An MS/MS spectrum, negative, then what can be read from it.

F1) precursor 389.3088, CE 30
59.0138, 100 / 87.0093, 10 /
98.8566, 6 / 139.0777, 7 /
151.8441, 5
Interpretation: Formula candidates: C22H45O3S- (49% of fragment height). The spectrum may be mixed. Retention 8.6 min.

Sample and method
Species: Caenorhabditis elegans
MS platform: Thermo Orbitrap ID-X Tribrid
Run details: method: negative mode lipidomics, C18; genotype: osm-8(dr170) ptr-23(dr180) double mutant; material: whole worms (day 1 adults); time: day 1 adult; medium: NGM plates with OP50, 51 mM NaCl; chromatography: Reversed phase; Thermo Accucore Vanquish C18+ UHPLC (100 x 2.1mm, 1.5um)
Study: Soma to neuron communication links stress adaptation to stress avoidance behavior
